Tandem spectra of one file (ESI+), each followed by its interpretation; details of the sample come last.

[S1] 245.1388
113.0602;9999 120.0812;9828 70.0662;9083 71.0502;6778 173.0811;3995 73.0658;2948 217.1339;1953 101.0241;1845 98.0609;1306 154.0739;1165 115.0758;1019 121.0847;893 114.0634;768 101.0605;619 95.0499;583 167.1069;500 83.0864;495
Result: Small ions: 120.0812 C8H10N+, 101.0605 C5H9O2+, 101.0241 C4H5O3+, 98.0609 C5H8NO+, 95.0499 C6H7O+, 73.0658 C4H9O+, 71.0502 C4H7O+, 70.0662 C4H8N+. Often a marker: 120.0812 (phenylalanine immonium), 70.0662 (proline immonium); isomers are possible. No formula scored well. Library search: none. Retention time: 4.1 min.

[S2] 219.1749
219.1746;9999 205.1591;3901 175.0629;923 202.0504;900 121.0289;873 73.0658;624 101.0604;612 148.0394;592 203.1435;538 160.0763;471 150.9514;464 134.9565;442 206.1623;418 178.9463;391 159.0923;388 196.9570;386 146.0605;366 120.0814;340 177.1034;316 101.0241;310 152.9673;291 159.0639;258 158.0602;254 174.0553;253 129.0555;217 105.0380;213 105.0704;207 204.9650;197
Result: Best ion formula, uncertain: C15H23O+. Retention time: 4.1 min.

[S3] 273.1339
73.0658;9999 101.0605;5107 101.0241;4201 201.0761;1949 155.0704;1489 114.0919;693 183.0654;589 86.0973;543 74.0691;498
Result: Formula candidates: C13H21O6+ 0.64. The first would be C13H20O6 as [M+H]+. If C13H21O6+: fragments: 201.0761 C9H13O5+, 183.0654 C9H11O4+, 155.0704 C8H11O3+, 101.0605 C5H9O2+, 101.0241 C4H5O3+, 73.0658 C4H9O+. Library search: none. Retention time: 4.1 min.

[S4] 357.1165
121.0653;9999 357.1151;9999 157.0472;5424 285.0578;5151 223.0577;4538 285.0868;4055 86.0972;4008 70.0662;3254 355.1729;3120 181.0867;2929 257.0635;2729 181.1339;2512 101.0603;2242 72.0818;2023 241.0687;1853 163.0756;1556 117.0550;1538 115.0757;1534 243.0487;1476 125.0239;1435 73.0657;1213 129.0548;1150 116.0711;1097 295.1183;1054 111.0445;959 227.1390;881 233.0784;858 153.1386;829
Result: Neutral losses: C6H8O6 to 181.0867. Small ions: 153.1386 C9H17N2+, 117.0550 C5H9O3+, 116.0711 C5H10NO2+, 101.0603 C5H9O2+, 86.0972 C5H12N+, 73.0657 C4H9O+, 72.0818 C4H10N+, 70.0662 C4H8N+. Often a marker: 86.0972 (leucine or isoleucine immonium), 70.0662 (proline immonium); isomers are possible. No formula scored well. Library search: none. Retention time: 4.2 min.

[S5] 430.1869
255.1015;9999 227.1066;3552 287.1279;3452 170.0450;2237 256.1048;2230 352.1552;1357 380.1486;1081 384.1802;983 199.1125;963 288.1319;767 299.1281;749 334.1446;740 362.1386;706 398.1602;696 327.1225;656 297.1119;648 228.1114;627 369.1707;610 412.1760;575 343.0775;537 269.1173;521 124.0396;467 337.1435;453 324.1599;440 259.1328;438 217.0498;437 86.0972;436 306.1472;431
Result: Ion C23H28NO7+, likely [M+H]+ of C23H27NO7; structure open. Retention time: 4.2 min.
Peak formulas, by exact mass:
86.0972 C5H12N+
124.0396 C6H6NO2+
170.0450 C7H8NO4+
199.1125 C14H15O+
217.0498 C12H9O4+
227.1066 C15H15O2+
255.1015 C16H15O3+ loss of C7H13NO4
259.1328 C16H19O3+ loss of C7H9NO4
269.1173 C17H17O3+ loss of C6H11NO4
287.1279 C17H19O4+ loss of C6H9NO3
297.1119 C18H17O4+ loss of C5H11NO3
299.1281 C18H19O4+ loss of C5H9NO3
324.1599 C20H22NO3+ loss of C3H6O4
327.1225 C19H19O5+ loss of C4H9NO2
334.1446 C21H20NO3+ loss of C2H8O4
337.1435 C21H21O4+ loss of C2H7NO3
352.1552 C21H22NO4+ loss of C2H6O3
362.1386 C22H20NO4+ loss of CH8O3
369.1707 C22H25O5+ loss of CH3NO2
380.1486 C22H22NO5+ loss of CH6O2
384.1802 C22H26NO5+ loss of CH2O2
398.1602 C22H24NO6+ loss of CH4O
412.1760 C23H26NO6+ loss of H2O

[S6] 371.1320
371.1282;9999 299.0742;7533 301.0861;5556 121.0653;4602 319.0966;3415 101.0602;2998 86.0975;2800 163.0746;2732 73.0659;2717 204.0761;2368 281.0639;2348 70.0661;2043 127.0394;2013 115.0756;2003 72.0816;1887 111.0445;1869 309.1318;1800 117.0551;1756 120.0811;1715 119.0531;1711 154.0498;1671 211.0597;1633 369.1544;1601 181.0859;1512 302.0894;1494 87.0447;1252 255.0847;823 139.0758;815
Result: Small ions: 120.0811 C8H10N+, 117.0551 C5H9O3+, 101.0602 C5H9O2+, 87.0447 C4H7O2+, 86.0975 C5H12N+, 73.0659 C4H9O+, 72.0816 C4H10N+, 70.0661 C4H8N+. Often a marker: 120.0811 (phenylalanine immonium), 86.0975 (leucine or isoleucine immonium), 70.0661 (proline immonium); isomers are possible. No formula scored well. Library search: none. Retention time: 4.2 min.

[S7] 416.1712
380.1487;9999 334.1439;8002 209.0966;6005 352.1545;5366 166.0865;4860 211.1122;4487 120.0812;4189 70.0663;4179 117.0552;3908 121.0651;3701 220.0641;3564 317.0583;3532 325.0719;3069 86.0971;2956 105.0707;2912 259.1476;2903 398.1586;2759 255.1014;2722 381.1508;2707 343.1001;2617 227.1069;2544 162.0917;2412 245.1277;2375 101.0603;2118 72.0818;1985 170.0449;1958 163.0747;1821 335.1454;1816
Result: Best ion formula, uncertain: C22H26NO7+. Retention time: 4.2 min.
Possible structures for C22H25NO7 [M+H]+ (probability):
10% CC(C(=O)N1C(=O)OCC1c1ccccc1)C1OC(=CCCOCCO)C=CC1=O
90% none of these
Peak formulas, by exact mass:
70.0663 C4H8N+
72.0818 C4H10N+
86.0971 C5H12N+
101.0603 C5H9O2+
105.0707 C8H9+
117.0552 C5H9O3+
120.0812 C8H10N+
121.0651 C8H9O+
162.0917 C10H12NO+
166.0865 C9H12NO2+
170.0449 C7H8NO4+
209.0966 C15H13O+
211.1122 C15H15O+
227.1069 C15H15O2+ loss of C7H11NO5
255.1014 C16H15O3+ loss of C6H11NO4
259.1476 C20H19+ loss of C2H7NO7
334.1439 C21H20NO3+ loss of CH6O4
352.1545 C21H22NO4+ loss of CH2O2 + H2O
380.1487 C22H22NO5+ loss of 2 H2O

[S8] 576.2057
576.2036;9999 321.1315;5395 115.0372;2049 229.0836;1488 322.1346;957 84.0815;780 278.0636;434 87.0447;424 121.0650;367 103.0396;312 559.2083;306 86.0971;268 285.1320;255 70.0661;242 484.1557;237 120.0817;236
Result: Small ions: 103.0396 C4H7O3+, 87.0447 C4H7O2+, 84.0815 C5H10N+. No formula scored well. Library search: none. Retention time: 4.2 min.

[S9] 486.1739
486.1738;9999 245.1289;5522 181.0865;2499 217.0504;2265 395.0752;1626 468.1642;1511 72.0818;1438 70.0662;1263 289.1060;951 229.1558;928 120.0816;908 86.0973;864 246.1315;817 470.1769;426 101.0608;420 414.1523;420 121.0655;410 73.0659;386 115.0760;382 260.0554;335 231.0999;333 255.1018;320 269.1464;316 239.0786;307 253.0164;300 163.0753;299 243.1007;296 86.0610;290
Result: Neutral losses: H2O to 468.1642. Small ions: 121.0655 C8H9O+, 120.0816 C8H10N+, 115.0760 C6H11O2+, 101.0608 C5H9O2+, 86.0973 C5H12N+, 86.0610 C4H8NO+, 73.0659 C4H9O+, 72.0818 C4H10N+, 70.0662 C4H8N+. Often a marker: 120.0816 (phenylalanine immonium), 86.0973 (leucine or isoleucine immonium), 70.0662 (proline immonium); isomers are possible. No formula scored well. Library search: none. Retention time: 4.3 min.

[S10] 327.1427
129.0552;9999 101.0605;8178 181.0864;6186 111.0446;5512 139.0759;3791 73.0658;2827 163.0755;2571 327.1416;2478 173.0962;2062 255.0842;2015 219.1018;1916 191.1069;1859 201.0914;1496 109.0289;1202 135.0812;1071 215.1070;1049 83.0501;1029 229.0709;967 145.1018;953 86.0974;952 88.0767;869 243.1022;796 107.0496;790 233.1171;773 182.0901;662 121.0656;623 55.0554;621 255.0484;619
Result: Best ion formula, uncertain: C16H23O7+. Retention time: 4.3 min.
Peak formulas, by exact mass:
55.0554 C4H7+
73.0658 C4H9O+
83.0501 C5H7O+
101.0605 C5H9O2+
107.0496 C7H7O+
109.0289 C6H5O2+
111.0446 C6H7O2+
121.0656 C8H9O+
129.0552 C6H9O3+ loss of C10H14O4
135.0812 C9H11O+ loss of C7H12O6
139.0759 C8H11O2+ loss of C8H12O5
145.1018 C11H13+ loss of C5H10O7
163.0755 C10H11O2+ loss of C6H12O5
173.0962 C12H13O+ loss of C4H10O6
181.0864 C10H13O3+ loss of C6H10O4
191.1069 C12H15O2+ loss of C4H8O5
201.0914 C13H13O2+ loss of C3H10O5
215.1070 C14H15O2+ loss of C2H8O5
219.1018 C13H15O3+ loss of C3H8O4
229.0709 C10H13O6+ loss of C6H10O
233.1171 C14H17O3+ loss of C2H6O4
243.1022 C15H15O3+ loss of CH8O4
327.1416 C16H23O7+ (precursor)

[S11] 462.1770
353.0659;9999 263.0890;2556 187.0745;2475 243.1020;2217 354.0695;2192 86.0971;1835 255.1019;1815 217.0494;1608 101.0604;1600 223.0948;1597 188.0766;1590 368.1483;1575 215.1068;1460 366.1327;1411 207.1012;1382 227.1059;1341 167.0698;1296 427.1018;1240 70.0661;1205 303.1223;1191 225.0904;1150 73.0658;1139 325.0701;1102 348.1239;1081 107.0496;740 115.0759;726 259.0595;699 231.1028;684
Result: Small ions: 115.0759 C6H11O2+, 101.0604 C5H9O2+, 86.0971 C5H12N+, 73.0658 C4H9O+, 70.0661 C4H8N+. Often a marker: 86.0971 (leucine or isoleucine immonium); isomers are possible. No formula scored well. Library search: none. Retention time: 4.4 min.

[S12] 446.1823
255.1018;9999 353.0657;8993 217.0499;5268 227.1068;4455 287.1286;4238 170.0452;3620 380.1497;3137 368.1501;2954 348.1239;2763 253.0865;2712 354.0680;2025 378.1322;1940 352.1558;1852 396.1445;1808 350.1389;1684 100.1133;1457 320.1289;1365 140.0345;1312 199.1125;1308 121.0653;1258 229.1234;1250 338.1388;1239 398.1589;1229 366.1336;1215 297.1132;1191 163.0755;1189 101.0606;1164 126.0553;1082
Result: Reads as calcium adduct ion (CaC17H32N3O8+). Retention time: 4.4 min.

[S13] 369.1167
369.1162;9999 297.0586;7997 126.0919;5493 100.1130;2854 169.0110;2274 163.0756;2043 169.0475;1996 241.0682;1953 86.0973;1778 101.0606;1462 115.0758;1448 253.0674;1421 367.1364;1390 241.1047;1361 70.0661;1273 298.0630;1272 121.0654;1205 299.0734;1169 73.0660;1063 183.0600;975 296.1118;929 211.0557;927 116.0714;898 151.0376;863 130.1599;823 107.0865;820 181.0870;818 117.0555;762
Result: Small ions: 130.1599 C8H20N+, 121.0654 C8H9O+, 117.0555 C5H9O3+, 116.0714 C5H10NO2+, 107.0865 C8H11+, 101.0606 C5H9O2+, 100.1130 C6H14N+, 86.0973 C5H12N+, 73.0660 C4H9O+, 70.0661 C4H8N+. Often a marker: 86.0973 (leucine or isoleucine immonium), 70.0661 (proline immonium); isomers are possible. No formula scored well. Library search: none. Retention time: 4.4 min.

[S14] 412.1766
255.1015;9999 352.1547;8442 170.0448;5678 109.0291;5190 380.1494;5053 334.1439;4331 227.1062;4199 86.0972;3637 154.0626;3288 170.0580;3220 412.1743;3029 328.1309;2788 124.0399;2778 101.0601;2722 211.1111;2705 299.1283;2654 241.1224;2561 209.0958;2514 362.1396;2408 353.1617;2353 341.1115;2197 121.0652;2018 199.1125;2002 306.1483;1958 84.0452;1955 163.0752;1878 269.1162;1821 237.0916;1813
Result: Best ion formula, uncertain: C23H26NO6+. Another ion of the same compound would help confirm this. Retention time: 4.4 min.
Peak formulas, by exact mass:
84.0452 C4H6NO+
86.0972 C5H12N+
101.0601 C5H9O2+
109.0291 C6H5O2+
121.0652 C8H9O+
124.0399 C6H6NO2+
154.0626 C8H10O3+•
163.0752 C10H11O2+
170.0448 C7H8NO4+
170.0580 C8H10O4+•
199.1125 C14H15O+
209.0958 C15H13O+
227.1062 C15H15O2+ loss of C8H11NO4
237.0916 C16H13O2+ loss of C7H13NO4
241.1224 C16H17O2+ loss of C7H9NO4
255.1015 C16H15O3+ loss of C7H11NO3
299.1283 C18H19O4+ loss of C5H7NO2
306.1483 C20H20NO2+ loss of C3H6O4
328.1309 C19H20O5+•
334.1439 C21H20NO3+ loss of C2H6O3
352.1547 C21H22NO4+ loss of C2H4O2
353.1617 C21H23NO4+•
362.1396 C22H20NO4+ loss of CH6O2
380.1494 C22H22NO5+ loss of CH4O
412.1743 C23H26NO6+ (precursor)

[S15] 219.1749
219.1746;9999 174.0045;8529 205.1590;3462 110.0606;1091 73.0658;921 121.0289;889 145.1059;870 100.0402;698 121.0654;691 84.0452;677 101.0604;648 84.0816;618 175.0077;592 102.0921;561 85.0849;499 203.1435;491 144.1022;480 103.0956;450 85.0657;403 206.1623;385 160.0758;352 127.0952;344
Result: Best ion formula, uncertain: C15H23O+. This scan alone may not settle the call. Retention time: 4.4 min.

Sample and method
Organism: Fusarium fujikuroi
Instrument: Q Exactive
Medium: low-nitrogen ICI medium (6 mM NH4NO3)
Material: culture extract
Treatment: unconditioned medium control
Title: Fusarium
Keywords: Co-Culture 10% ICI 100% ICI
